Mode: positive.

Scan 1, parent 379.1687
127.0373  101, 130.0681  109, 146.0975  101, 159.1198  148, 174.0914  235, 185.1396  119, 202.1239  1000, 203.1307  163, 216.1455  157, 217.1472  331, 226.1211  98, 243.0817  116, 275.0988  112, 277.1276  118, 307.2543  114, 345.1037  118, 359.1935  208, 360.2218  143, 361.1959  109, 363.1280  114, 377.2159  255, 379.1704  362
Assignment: Ion formula probably C19H27N2O4S+. This ion alone may not settle the call. tR 3.6 min.
Peak assignments: 379.1704 = C19H27N2O4S+ precursor | 277.1276 = C16H21O2S+ | 275.0988 = C15H17NO2S+• | 243.0817 = C10H15N2O3S+ | 217.1472 = C14H19NO+• | 203.1307 = C13H17NO+• | 202.1239 = C13H16NO+ | 174.0914 = C11H12NO+ | 159.1198 = C9H19S+ | 146.0975 = C10H12N+ | 130.0681 = C6H12NS+

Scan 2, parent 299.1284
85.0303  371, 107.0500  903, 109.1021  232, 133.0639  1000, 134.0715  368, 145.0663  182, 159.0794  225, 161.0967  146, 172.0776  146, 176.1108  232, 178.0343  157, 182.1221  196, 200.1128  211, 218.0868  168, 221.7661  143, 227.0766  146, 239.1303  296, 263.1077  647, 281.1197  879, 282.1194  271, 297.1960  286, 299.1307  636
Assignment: [M+H]+ of C18H18O4; best candidate, uncertain: Enterolactone, O=C1OCC(Cc2cccc(O)c2)C1Cc1cccc(O)c1. Class: Furanoid lignans. tR 3.6 min.
Peak assignments: 299.1307 = C18H19O4+ precursor | 281.1197 = C18H17O3+ (loss of H2O) | 263.1077 = C18H15O2+ (loss of 2 H2O) | 161.0967 = C11H13O+ | 134.0715 = C9H10O+• | 133.0639 = C9H9O+ | 109.1021 = C8H13+ | 107.0500 = C7H7O+
Possible structures for C18H18O4 [M+H]+ (probability): 0.57 Enterolactone, O=C1OCC(Cc2cccc(O)c2)C1Cc1cccc(O)c1 | 0.04 3,4-bis[(4-hydroxyphenyl)methyl]oxolan-2-one, O=C1OCC(Cc2ccc(O)cc2)C1Cc1ccc(O)cc1 | 0.39 other

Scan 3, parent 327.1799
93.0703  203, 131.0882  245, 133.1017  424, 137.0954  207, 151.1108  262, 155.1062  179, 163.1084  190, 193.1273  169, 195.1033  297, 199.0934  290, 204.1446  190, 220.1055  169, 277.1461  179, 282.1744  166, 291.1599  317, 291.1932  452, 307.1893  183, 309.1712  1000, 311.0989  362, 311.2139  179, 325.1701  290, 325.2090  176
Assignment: Losses from the precursor: H2O to 309.1712, 2 H2O to 291.1599. Fragments with one fitting formula: 133.1017 C10H13+, 93.0703 C7H9+. Formula: undetermined. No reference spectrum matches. tR 3.6 min.

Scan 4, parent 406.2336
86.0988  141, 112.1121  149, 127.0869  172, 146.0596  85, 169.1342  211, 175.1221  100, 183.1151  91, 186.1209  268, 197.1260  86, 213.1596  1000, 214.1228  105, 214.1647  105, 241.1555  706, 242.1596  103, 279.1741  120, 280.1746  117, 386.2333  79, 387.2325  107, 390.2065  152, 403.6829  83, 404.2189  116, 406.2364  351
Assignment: Likely formula C21H31N3O5 ([M+H]+, ion C21H32N3O5+). tR 3.6 min.
Peak assignments: 406.2364 = C21H32N3O5+ precursor | 279.1741 = C20H23O+ | 241.1555 = C12H21N2O3+ | 214.1228 = C14H16NO+ | 213.1596 = C11H21N2O2+ | 175.1221 = C11H15N2+ | 169.1342 = C9H17N2O+ | 146.0596 = C9H8NO+ | 127.0869 = C6H11N2O+ | 112.1121 = C7H14N+

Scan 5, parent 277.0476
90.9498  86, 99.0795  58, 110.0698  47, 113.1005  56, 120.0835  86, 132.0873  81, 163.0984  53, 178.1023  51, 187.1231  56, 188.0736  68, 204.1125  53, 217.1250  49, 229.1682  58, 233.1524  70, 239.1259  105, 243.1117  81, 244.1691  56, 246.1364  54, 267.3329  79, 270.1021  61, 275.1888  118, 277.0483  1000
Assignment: Composition C15H10NaO4+; not identified further. This ion alone may not settle the call. tR 3.6 min.

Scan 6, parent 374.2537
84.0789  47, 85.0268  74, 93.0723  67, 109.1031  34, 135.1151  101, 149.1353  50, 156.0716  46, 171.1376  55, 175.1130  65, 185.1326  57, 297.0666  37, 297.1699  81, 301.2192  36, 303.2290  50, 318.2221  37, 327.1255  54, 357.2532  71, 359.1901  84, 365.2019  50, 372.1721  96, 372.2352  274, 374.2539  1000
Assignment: Formula: undetermined. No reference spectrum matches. tR 3.6 min.

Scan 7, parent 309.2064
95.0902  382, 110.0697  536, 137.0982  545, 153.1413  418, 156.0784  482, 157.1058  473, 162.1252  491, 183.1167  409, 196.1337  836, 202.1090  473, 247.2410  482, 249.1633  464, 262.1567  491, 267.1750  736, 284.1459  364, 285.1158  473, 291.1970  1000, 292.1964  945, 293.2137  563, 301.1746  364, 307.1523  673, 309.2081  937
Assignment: Ion formula probably C18H29O4+. Much of the strong signal is not assigned to this ion. tR 3.6 min.

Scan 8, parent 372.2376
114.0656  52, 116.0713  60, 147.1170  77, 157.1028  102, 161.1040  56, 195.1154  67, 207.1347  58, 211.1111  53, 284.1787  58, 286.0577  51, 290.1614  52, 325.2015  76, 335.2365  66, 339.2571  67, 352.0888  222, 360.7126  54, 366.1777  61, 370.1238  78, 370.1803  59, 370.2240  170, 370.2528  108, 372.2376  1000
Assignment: Fragments with one fitting formula: 147.1170 C11H15+, 116.0713 C5H10NO2+, 114.0656 C4H8N3O+. Formula: undetermined. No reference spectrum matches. tR 3.7 min.

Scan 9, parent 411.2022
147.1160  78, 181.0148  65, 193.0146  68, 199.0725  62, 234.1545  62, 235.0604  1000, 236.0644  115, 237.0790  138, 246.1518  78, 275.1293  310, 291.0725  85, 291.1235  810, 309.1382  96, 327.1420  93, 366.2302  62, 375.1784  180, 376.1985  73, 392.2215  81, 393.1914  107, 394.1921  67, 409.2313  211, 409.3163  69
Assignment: Ion formula probably C21H31O8+. A better scan would help confirm this. tR 3.7 min.
Peak assignments: 393.1914 = C21H29O7+ (loss of H2O) | 375.1784 = C21H27O6+ (loss of 2 H2O) | 327.1420 = C16H23O7+ (loss of C5H8O) | 291.1235 = C16H19O5+ | 275.1293 = C16H19O4+ | 235.0604 = C12H11O5+ | 193.0146 = C9H5O5+ | 147.1160 = C11H15+

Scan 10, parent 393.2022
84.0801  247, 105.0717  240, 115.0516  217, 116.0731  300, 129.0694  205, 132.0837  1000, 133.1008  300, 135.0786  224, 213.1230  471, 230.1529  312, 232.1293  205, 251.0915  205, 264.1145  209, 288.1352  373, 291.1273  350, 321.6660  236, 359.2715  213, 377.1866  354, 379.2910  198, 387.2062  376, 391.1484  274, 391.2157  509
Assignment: Fragments with one fitting formula: 133.1008 C10H13+, 84.0801 C5H10N+. Formula: undetermined. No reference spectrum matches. tR 3.7 min.

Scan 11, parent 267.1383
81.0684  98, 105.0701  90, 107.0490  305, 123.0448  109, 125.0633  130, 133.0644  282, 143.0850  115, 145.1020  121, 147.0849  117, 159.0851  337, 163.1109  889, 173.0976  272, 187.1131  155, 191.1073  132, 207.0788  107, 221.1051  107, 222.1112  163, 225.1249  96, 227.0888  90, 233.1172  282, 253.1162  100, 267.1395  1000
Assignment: Ion formula probably C18H19O2+. tR 3.7 min.
Peak assignments: 267.1395 = C18H19O2+ precursor | 191.1073 = C12H15O2+ (loss of C6H4) | 187.1131 = C13H15O+ (loss of C5H4O) | 173.0976 = C12H13O+ (loss of C6H6O) | 163.1109 = C11H15O+ | 145.1020 = C11H13+ | 143.0850 = C11H11+ | 133.0644 = C9H9O+ | 123.0448 = C7H7O2+ | 107.0490 = C7H7O+ | 105.0701 = C8H9+
Possible structures for C18H18O2 [M+H]+ (probability): 0.07 Anolignan B, C=C(Cc1ccc(O)cc1)C(=C)Cc1ccc(O)cc1 | 0.03 Indenestrol, CCC1=C(c2ccc(O)cc2)C(C)c2cc(O)ccc21 | 0.90 other

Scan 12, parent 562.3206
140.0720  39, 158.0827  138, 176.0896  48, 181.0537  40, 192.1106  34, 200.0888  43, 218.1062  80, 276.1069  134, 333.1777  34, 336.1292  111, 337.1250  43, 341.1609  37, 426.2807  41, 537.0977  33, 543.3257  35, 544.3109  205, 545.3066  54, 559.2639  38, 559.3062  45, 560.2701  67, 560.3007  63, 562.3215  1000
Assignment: Losses from the precursor: H2O to 544.3109. Fragments with one fitting formula: 140.0720 C7H10NO2+. Formula: undetermined. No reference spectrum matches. tR 3.7 min.

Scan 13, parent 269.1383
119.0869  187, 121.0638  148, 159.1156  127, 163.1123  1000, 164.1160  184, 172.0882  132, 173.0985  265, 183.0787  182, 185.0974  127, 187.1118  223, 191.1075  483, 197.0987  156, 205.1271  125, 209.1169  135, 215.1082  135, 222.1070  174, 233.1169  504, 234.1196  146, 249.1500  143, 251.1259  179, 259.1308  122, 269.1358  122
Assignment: Likely formula C14H20O5 ([M+H]+, ion C14H21O5+). tR 3.7 min.
Peak assignments: 269.1358 = C14H21O5+ precursor | 233.1169 = C14H17O3+ (loss of 2 H2O) | 215.1082 = C14H15O2+ (loss of 3 H2O) | 209.1169 = C12H17O3+ (loss of C2H4O2) | 191.1075 = C12H15O2+ (loss of C2H6O3) | 187.1118 = C13H15O+ (loss of CH6O4) | 185.0974 = C13H13O+ (loss of CH8O4) | 172.0882 = C12H12O+• | 163.1123 = C11H15O+ | 121.0638 = C8H9O+ | 119.0869 = C9H11+
Possible structures for C14H20O5 [M+H]+ (probability): 0.10 CC1CCC2CC(=O)OC3OC4(C)CCC1C23OO4 | 0.90 other

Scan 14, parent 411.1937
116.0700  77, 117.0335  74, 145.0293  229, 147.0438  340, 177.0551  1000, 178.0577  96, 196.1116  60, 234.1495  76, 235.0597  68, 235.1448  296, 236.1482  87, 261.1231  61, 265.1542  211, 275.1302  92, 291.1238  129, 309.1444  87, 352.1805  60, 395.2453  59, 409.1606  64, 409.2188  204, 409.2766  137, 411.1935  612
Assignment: Ion formula probably C23H27N2O5+. tR 3.8 min.
Peak assignments: 411.1935 = C23H27N2O5+ precursor | 309.1444 = C15H21N2O5+ | 291.1238 = C16H19O5+ | 265.1542 = C14H21N2O3+ | 261.1231 = C14H17N2O3+ | 235.1448 = C13H19N2O2+ | 235.0597 = C12H11O5+ | 234.1495 = C14H20NO2+ | 196.1116 = C14H14N+ | 177.0551 = C10H9O3+ | 147.0438 = C9H7O2+ | 145.0293 = C9H5O2+ | 117.0335 = C8H5O+ | 116.0700 = C5H10NO2+
Possible structures for C23H26N2O5 [M+H]+ (probability): 0.37 COc1cc(C=CC(=O)NCCCCNC(=O)C=Cc2ccc(O)cc2)ccc1O | 0.63 other

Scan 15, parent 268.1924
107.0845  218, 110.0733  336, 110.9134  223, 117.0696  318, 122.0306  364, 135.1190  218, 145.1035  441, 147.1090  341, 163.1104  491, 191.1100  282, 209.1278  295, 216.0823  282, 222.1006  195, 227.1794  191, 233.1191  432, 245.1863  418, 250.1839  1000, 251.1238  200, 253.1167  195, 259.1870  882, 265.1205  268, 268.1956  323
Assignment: Ion formula probably C15H26NO3+. A better scan would help confirm this. Much of the strong signal is not assigned to this ion. tR 3.8 min.

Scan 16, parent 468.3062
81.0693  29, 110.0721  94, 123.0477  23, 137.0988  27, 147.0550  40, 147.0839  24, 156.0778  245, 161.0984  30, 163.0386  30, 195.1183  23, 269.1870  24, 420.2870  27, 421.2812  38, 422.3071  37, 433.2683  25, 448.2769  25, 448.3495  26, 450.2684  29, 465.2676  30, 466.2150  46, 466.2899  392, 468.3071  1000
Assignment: Ion formula probably C24H42N3O6+. tR 3.8 min.

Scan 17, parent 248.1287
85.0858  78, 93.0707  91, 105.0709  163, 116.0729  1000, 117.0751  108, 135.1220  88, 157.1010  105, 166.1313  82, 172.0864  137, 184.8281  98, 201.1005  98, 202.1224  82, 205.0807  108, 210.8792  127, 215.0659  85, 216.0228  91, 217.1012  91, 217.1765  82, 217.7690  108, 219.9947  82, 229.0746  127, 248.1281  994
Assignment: Ion formula probably C14H18NO3+. Much of the strong signal is not assigned to this ion. tR 3.8 min.

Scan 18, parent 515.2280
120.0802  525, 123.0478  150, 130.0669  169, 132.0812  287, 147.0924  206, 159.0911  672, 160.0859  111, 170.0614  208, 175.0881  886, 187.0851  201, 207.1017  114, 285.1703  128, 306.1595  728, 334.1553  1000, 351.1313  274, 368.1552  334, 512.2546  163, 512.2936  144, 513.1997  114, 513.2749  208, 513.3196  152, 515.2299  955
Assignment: Likely NC(Cc1ccccc1)C(=O)NC(Cc1c[nH]c2ccccc12)C(=O)NC(Cc1ccc(O)cc1)C(=O)O or a close isomer (C29H30N4O5, [M+H]+). Class: Polypeptides. tR 3.9 min.
Peak assignments: 515.2299 = C29H31N4O5+ precursor | 368.1552 = C24H20N2O2+• | 334.1553 = C20H20N3O2+ | 306.1595 = C19H20N3O+ | 207.1017 = C12H15O3+ | 175.0881 = C10H11N2O+ | 170.0614 = C11H8NO+ | 160.0859 = C9H10N3+ | 159.0911 = C10H11N2+ | 147.0924 = C9H11N2+ | 132.0812 = C9H10N+ | 120.0802 = C8H10N+
Possible structures for C29H30N4O5 [M+H]+ (probability): 0.73 NC(Cc1ccccc1)C(=O)NC(Cc1c[nH]c2ccccc12)C(=O)NC(Cc1ccc(O)cc1)C(=O)O | 0.27 other

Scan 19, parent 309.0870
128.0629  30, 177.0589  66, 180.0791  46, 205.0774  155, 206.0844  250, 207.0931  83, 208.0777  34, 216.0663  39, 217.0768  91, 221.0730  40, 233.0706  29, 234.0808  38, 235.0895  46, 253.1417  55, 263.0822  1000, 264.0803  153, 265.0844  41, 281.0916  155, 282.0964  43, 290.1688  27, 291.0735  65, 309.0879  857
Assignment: [M+H]+ of C17H12N2O4, probably Flazin, O=C(O)c1cc2c([nH]c3ccccc32)c(-c2ccc(CO)o2)n1. Class: Harmala alkaloids. tR 3.9 min.
Peak assignments: 309.0879 = C17H13N2O4+ precursor | 281.0916 = C16H13N2O3+ (loss of CO) | 263.0822 = C16H11N2O2+ (loss of CH2O2) | 221.0730 = C14H9N2O+ (loss of C3H4O3) | 217.0768 = C15H9N2+ (loss of C2H4O4) | 207.0931 = C14H11N2+ | 206.0844 = C14H10N2+• | 205.0774 = C14H9N2+
Possible structures for C17H12N2O4 [M+H]+ (probability): 0.80 Flazin, O=C(O)c1cc2c([nH]c3ccccc32)c(-c2ccc(CO)o2)n1 | 0.20 other

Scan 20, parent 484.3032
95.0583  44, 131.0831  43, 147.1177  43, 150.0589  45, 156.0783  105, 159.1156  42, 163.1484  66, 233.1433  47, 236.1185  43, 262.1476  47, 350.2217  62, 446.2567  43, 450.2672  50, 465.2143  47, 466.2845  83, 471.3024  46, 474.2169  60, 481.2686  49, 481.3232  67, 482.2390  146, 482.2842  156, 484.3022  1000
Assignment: Fragments with one fitting formula: 163.1484 C12H19+, 147.1177 C11H15+. Formula: undetermined. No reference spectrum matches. tR 3.9 min.

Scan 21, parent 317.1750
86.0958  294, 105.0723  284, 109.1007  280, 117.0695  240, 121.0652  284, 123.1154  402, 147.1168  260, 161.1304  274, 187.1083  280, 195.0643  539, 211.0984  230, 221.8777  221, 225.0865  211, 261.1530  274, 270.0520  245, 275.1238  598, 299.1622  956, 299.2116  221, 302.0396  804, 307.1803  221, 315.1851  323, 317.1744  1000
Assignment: Fragments with one fitting formula: 147.1168 C11H15+, 86.0958 C5H12N+. Formula: undetermined. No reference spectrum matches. tR 3.9 min.

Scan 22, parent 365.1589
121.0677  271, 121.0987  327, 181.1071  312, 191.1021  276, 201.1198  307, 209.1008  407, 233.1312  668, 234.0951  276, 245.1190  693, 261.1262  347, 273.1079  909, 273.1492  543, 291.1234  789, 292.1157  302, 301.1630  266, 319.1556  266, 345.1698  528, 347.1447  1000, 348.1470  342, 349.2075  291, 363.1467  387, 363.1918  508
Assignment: Ion formula probably C19H25O7+. tR 3.9 min.

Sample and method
Organism or sample type: Mus musculus
Acquired on: maXis
Preparation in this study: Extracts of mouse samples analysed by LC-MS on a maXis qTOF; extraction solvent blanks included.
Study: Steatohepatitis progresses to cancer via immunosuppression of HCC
Tags: HCC, NAFLD, NASH
Accession: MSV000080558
